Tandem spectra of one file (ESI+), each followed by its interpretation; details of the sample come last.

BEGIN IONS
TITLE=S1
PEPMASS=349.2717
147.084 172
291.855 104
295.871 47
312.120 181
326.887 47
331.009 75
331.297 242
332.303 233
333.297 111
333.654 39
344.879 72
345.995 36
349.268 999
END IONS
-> Ion formula probably C20H38NaO3+. This ion alone may not settle the call. Retention time: 7.7 min.

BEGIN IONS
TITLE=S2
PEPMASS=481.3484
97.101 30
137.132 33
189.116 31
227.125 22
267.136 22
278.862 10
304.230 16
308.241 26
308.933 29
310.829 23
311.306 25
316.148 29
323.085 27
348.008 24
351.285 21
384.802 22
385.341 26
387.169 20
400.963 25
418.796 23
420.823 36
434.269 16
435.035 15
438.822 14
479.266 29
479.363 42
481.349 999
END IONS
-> The ion is C26H50NaO6+. This ion alone may not settle the call. Retention time: 7.8 min.

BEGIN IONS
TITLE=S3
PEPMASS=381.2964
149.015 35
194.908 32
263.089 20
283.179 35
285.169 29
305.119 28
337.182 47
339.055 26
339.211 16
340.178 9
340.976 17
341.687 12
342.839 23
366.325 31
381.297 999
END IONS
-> Ion formula probably C21H42NaO4+. This ion alone may not settle the call. Retention time: 7.8 min.

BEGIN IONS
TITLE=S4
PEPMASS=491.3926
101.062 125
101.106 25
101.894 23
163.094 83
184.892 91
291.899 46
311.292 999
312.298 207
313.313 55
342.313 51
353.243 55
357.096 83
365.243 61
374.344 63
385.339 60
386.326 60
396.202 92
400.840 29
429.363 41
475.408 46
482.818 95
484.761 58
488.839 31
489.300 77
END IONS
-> Ion C27H55O7+, likely [M+H]+ of C27H54O7; structure open. A better scan would help confirm this. Retention time: 7.9 min.
Assigned peaks: 101.062: C5H9O2+; 311.292: C20H39O2+; 313.313: C20H41O2+; 429.363: C25H49O5+ (C2H6O2 lost)
Candidates for C27H54O7 [M+H]+, with the chance of each: 2-[2,3-bis(2-hydroxyethoxy)propoxy]ethyl octadecanoate, CCCCCCCCCCCCCCCCCC(=O)OCCOCC(COCCO)OCCO, p=30%; CCCCCCCCCCCCCCCCCC(=O)OCCOCC(O)COCCOCCO (in silico), p=7%; not listed, p=63%

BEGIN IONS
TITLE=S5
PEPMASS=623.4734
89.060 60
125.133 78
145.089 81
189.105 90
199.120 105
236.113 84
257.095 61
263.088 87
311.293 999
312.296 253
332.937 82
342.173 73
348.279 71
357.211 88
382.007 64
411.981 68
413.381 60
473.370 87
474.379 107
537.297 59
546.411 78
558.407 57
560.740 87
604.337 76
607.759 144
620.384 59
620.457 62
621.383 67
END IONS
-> Ion C33H67O10+, likely [M+H]+ of C33H66O10; structure open. A better scan would help confirm this. Retention time: 7.9 min.
Assigned peaks: 89.060: C4H9O2+; 125.133: C9H17+; 311.293: C20H39O2+; 357.211: C15H33O9+

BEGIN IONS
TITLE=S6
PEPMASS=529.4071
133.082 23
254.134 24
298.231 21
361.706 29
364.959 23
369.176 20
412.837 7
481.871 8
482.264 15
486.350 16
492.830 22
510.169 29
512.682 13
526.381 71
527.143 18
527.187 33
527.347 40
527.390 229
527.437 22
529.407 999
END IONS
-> The ion is C28H58NaO7+. This ion alone may not settle the call. Retention time: 8.0 min.

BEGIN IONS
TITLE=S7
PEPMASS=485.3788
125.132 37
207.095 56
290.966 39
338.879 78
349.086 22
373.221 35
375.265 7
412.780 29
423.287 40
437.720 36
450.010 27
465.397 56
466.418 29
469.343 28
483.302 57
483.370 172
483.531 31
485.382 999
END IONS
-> Ion formula probably C26H54NaO6+. This ion alone may not settle the call. Retention time: 8.0 min.

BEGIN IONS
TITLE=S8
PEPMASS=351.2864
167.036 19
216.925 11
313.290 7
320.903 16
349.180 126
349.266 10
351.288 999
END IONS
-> Ion formula probably C20H40NaO3+. This ion alone may not settle the call. Retention time: 8.1 min.

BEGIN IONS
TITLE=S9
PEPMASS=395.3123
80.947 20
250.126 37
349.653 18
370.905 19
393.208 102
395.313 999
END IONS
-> Ion formula probably C24H43O4+. A better scan would help confirm this. Retention time: 8.1 min.

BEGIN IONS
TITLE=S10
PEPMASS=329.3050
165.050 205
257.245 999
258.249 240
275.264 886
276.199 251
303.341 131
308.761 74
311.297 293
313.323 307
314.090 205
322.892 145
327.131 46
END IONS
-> Ion formula probably C20H41O3+. Some main peaks are unassigned, so the spectrum may be mixed. Retention time: 8.1 min.

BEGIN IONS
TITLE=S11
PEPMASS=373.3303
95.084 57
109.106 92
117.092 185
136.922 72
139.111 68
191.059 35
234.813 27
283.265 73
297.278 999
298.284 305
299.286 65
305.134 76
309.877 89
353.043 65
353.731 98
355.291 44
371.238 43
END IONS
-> Ion formula probably C22H45O4+. A better scan would help confirm this. Retention time: 8.2 min.
Assigned peaks: 95.084: C7H11+; 117.092: C6H13O2+; 139.111: C9H15O+; 283.265: C18H35O2+ (C4H10O2 lost); 297.278: C19H37O2+ (C3H8O2 lost)

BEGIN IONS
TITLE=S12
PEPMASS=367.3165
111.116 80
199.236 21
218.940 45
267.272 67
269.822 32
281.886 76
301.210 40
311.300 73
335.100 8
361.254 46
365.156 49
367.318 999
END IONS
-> Ion formula probably C21H44NaO3+. This ion alone may not settle the call. Retention time: 8.2 min.

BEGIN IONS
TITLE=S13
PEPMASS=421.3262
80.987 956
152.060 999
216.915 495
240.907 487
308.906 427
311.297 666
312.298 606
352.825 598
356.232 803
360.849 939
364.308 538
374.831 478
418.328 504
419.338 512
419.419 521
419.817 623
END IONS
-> Ion formula probably C24H46NaO4+. This ion alone may not settle the call. Retention time: 8.2 min.

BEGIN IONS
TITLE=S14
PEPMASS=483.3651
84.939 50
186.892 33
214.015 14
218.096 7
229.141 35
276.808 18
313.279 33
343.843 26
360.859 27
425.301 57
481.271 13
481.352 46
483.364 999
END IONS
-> Ion formula probably C26H52NaO6+. This ion alone may not settle the call. Retention time: 8.2 min.

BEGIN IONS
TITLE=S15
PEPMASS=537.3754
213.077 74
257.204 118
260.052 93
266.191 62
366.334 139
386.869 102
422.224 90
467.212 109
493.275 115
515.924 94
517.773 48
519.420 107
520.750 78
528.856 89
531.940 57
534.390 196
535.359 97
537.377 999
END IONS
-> The ion is C29H54NaO7+. This ion alone may not settle the call. Retention time: 8.2 min.

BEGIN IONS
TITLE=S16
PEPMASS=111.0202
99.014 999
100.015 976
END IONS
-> Ion formula probably C2H8O3P+. A better scan would help confirm this. Retention time: 8.3 min.

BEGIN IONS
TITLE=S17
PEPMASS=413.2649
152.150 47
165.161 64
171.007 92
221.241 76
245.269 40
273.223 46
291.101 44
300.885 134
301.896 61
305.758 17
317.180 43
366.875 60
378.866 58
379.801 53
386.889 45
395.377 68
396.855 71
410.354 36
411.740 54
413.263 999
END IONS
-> Ion formula probably C24H38NaO4+. A better scan would help confirm this. Retention time: 8.4 min.

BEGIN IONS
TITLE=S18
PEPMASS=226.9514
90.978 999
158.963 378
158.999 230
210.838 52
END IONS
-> Probably not a sample metabolite as such: salt cluster ion, C3H3O6Na4+. A better scan would help confirm this. Retention time: 8.4 min.

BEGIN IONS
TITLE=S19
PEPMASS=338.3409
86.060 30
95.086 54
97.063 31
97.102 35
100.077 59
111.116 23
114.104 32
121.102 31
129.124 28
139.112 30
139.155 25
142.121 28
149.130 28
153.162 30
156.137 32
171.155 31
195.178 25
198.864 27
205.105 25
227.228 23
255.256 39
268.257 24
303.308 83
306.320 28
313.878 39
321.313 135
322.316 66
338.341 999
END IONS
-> Ion C22H44NO+, likely [M+H]+ of C22H43NO; structure open. Retention time: 8.4 min.
Assigned peaks: 86.060: C4H8NO+; 95.086: C7H11+; 97.102: C7H13+; 100.077: C5H10NO+; 111.116: C8H15+; 121.102: C9H13+; 139.112: C9H15O+; 142.121: C8H16NO+; 153.162: C11H21+; 156.137: C9H18NO+; 303.308: C22H39+ (H2O + NH3 lost); 321.313: C22H41O+ (NH3 lost); 338.341: C22H44NO+ precursor

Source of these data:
Organism or sample type: Homo sapiens
Instrument: maXis
Study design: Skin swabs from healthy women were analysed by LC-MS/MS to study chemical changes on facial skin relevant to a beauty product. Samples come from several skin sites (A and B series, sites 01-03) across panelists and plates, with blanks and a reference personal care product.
Material: facial skin swab
Clinical group: healthy
Method: C18 reverse phase, ESI positive, maXis
Extract: ethanol-water 1:1
Project: Shiseido skin samples
